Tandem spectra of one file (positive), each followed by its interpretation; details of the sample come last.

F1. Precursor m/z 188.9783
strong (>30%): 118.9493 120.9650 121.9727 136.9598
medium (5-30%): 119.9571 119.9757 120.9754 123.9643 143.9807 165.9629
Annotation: Reads as inorganic or metal-containing ion. Estimated probability 0.80. tR 193 s.

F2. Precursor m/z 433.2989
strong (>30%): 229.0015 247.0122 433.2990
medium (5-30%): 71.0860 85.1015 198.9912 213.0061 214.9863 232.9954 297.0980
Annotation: Small ions: 85.1015 C6H13+, 71.0860 C5H11+. No formula scored well. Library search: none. tR 190 s.

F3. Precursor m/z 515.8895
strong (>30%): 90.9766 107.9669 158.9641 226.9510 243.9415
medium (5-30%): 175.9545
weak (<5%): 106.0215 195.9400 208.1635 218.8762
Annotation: Reads as inorganic or metal-containing ion. Estimated probability 0.80. tR 210 s.

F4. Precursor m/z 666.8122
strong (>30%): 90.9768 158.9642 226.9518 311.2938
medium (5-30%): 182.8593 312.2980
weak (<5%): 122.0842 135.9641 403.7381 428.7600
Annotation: Reads as inorganic or metal-containing ion. Estimated probability 0.80. tR 271 s.

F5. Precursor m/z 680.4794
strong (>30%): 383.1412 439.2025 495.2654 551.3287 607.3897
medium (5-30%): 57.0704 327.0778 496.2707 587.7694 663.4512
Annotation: Likely Tris(2,4-di-tert-butylphenyl)phosphate, CC(C)(C)c1ccc(OP(=O)(Oc2ccc(C(C)(C)C)cc2C(C)(C)C)Oc2ccc(C(C)(C)C)cc2C(C)(C)C)c(C(C)(C)C)c1 (C42H63O4P, [M+NH4]+). Class: Organic phosphoric acids and derivatives. Estimated probability 0.84. tR 214 s.
Fragment ions: 663.4512 = C42H64O4P+ loss of NH3 | 607.3897 = C38H56O4P+ loss of C4H11N | 551.3287 = C34H48O4P+ | 495.2654 = C30H40O4P+ | 439.2025 = C26H32O4P+ | 383.1412 = C22H24O4P+ | 327.0778 = C18H16O4P+ | 57.0704 = C4H9+ (*C(C)(C)C)
Ranked candidates for C42H63O4P [M+NH4]+: Tris(2,4-di-tert-butylphenyl)phosphate, CC(C)(C)c1ccc(OP(=O)(Oc2ccc(C(C)(C)C)cc2C(C)(C)C)Oc2ccc(C(C)(C)C)cc2C(C)(C)C)c(C(C)(C)C)c1 84% | other 16%

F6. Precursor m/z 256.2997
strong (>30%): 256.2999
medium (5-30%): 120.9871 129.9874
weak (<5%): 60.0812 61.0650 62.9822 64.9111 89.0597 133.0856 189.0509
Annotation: Tentative composition C17H38N+. tR 211 s.

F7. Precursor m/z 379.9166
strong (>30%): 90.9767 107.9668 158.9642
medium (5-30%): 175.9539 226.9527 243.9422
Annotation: Reads as inorganic or metal-containing ion. Estimated probability 0.80. tR 208 s.

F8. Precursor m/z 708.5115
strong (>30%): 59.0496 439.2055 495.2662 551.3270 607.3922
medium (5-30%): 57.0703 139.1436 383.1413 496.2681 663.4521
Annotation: Small ions: 59.0496 C3H7O+, 57.0703 C4H9+. No formula scored well. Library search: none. tR 199 s.

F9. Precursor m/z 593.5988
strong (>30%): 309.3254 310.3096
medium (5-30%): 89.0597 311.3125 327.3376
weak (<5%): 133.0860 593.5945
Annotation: [M+H]+ of C38H76N2O2; a weak lead is CCCCCCCCCCCCCCCCCC(=O)NCCNC(=O)CCCCCCCCCCCCCCCCC or something close to it. Estimated probability 0.53. tR 184 s.
Fragment ions: 593.5945 = C38H77N2O2+ (precursor) | 327.3376 = C20H43N2O+ | 310.3096 = C20H40NO+ | 309.3254 = C20H41N2+
Ranked candidates for C38H76N2O2 [M+H]+: CCCCCCCCCCCCCCCCCC(=O)NCCNC(=O)CCCCCCCCCCCCCCCCC 53% | other 47%

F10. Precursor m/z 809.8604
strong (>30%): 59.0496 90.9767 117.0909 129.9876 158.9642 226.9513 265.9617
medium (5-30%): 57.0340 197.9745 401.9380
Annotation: Small ions: 59.0496 C3H7O+, 57.0340 C3H5O+. No formula scored well. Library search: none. tR 247 s.

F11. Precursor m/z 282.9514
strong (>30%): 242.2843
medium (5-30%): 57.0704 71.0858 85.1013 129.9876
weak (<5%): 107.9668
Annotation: Small ions: 71.0858 C5H11+, 57.0704 C4H9+. No formula scored well. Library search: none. tR 206 s.

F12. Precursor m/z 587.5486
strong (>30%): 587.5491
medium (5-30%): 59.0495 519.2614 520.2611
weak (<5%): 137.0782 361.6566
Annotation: Tentative composition C36H72N2NaO2+. Another ion of the same compound would help confirm this. tR 229 s.

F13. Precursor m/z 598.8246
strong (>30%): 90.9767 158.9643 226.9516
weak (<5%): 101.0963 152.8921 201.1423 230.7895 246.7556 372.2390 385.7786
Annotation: Reads as inorganic or metal-containing ion. Estimated probability 0.80. tR 217 s.

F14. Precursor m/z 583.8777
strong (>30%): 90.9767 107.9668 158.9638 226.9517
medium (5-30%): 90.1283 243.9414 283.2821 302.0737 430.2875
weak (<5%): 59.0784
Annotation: Reads as inorganic or metal-containing ion. Estimated probability 0.80. tR 271 s.

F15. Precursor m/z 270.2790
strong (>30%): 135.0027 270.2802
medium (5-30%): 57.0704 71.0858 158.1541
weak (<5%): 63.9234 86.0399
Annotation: C17H36NO+; most likely C17H35NO as [M+H]+. No structure assigned. tR 226 s.

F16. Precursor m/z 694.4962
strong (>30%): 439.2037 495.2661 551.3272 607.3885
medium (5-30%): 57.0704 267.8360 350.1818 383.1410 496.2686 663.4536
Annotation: Small ions: 57.0704 C4H9+. Ranked ion formulas (unconfirmed): C36H74NO7P2+, score 0.09. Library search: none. tR 248 s.

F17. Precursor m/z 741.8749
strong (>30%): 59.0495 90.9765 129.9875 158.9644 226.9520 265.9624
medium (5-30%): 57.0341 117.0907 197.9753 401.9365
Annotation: Small ions: 59.0495 C3H7O+, 57.0341 C3H5O+. No formula scored well. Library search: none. tR 213 s.

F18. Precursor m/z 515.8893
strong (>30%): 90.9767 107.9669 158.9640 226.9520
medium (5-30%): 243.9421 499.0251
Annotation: Reads as inorganic or metal-containing ion. Estimated probability 0.80. tR 249 s.

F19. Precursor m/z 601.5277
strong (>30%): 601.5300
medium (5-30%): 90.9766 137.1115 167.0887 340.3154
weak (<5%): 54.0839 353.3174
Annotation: Tentative composition C36H70N2NaO3+. Another ion of the same compound would help confirm this. tR 214 s.

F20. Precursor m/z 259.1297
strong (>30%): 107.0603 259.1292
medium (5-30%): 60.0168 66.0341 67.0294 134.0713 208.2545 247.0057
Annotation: Tentative composition C12H15N6O+. Estimated probability 0.78. tR 194 s.
Fragment ions: 259.1292 = C12H15N6O+ (precursor) | 134.0713 = C7H8N3+ | 107.0603 = C6H7N2+ | 67.0294 = C3H3N2+ | 66.0341 = C4H4N+

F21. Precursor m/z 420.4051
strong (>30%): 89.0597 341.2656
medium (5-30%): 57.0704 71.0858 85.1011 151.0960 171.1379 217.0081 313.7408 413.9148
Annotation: C24H54NO4+; most likely C24H50O4 as [M+NH4]+. No structure assigned. Estimated probability 0.77. tR 192 s.
Fragment ions: 171.1379 = C10H19O2+ | 151.0960 = C6H15O4+ | 85.1011 = C6H13+ | 71.0858 = C5H11+ | 57.0704 = C4H9+
Ranked candidates for C24H50O4 [M+NH4]+: 2-[2-(2-octadecoxyethoxy)ethoxy]ethanol, CCCCCCCCCCCCCCCCCCOCCOCCOCCO 44% | 1-[2-[2-(2-nonoxyethoxy)ethoxy]ethoxy]nonane, CCCCCCCCCOCCOCCOCCOCCCCCCCCC 4% | 2-(2-methoxy-3-octadecoxypropoxy)ethanol, CCCCCCCCCCCCCCCCCCOCC(COCCO)OC 4% | 1-[2-[2-(2-hexoxyethoxy)ethoxy]ethoxy]dodecane, CCCCCCCCCCCCOCCOCCOCCOCCCCCC 3% | other 45%

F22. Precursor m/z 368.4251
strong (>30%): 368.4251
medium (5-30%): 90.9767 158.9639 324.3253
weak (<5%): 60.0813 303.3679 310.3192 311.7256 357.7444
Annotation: Tentative composition C25H54N+. tR 220 s.

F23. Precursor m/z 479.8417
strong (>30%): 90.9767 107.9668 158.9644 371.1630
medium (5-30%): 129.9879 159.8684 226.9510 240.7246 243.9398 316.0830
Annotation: Reads as inorganic or metal-containing ion. Estimated probability 0.80. tR 207 s.

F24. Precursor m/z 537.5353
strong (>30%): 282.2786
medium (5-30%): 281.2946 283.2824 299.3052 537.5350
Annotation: [M+H]+ of C34H68N2O2; a weak lead is N-[2-(hexadecanoylamino)ethyl]hexadecanamide, CCCCCCCCCCCCCCCC(=O)NCCNC(=O)CCCCCCCCCCCCCCC or something close to it. Class: Fatty Acyls. Estimated probability 0.51. tR 186 s.
Fragment ions: 537.5350 = C34H69N2O2+ (precursor) | 299.3052 = C18H39N2O+ | 282.2786 = C18H36NO+ | 281.2946 = C18H37N2+
Ranked candidates for C34H68N2O2 [M+H]+: N-[2-(hexadecanoylamino)ethyl]hexadecanamide, CCCCCCCCCCCCCCCC(=O)NCCNC(=O)CCCCCCCCCCCCCCC 40% | other 60%

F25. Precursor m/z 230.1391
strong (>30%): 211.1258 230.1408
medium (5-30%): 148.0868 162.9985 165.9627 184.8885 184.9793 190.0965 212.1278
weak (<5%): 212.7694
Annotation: Tentative composition C12H16N5+. This spectrum alone may not be enough to confirm it. tR 252 s.

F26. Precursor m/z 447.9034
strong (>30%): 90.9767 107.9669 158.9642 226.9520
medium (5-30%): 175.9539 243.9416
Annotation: Reads as inorganic or metal-containing ion. Estimated probability 0.80. tR 208 s.

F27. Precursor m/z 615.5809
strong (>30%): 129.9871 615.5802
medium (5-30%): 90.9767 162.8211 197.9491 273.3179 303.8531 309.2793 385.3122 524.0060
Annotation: Tentative composition C38H76N2NaO2+. Another ion of the same compound would help confirm this. tR 245 s.

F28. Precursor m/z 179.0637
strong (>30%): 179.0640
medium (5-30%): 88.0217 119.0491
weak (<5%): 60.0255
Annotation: Tentative composition C9H11N2S+. Estimated probability 0.54. tR 253 s.
Fragment ions: 179.0640 = C9H11N2S+ (precursor) | 88.0217 = C3H6NS+ loss of C6H5N

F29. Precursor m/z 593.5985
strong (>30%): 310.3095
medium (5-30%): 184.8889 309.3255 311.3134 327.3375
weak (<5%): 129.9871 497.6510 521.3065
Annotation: [M+H]+ of C38H76N2O2; a weak lead is CCCCCCCCCCCCCCCCCC(=O)NCCNC(=O)CCCCCCCCCCCCCCCCC or something close to it. Class: Fatty Acyls. Estimated probability 0.54. tR 254 s.
Fragment ions: 327.3375 = C20H43N2O+ | 310.3095 = C20H40NO+ | 309.3255 = C20H41N2+
Ranked candidates for C38H76N2O2 [M+H]+: CCCCCCCCCCCCCCCCCC(=O)NCCNC(=O)CCCCCCCCCCCCCCCCC 54% | other 46%

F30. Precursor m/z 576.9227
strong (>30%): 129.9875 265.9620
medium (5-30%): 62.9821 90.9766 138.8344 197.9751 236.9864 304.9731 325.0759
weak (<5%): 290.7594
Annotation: Reads as inorganic or metal-containing ion. Estimated probability 0.80. tR 245 s.
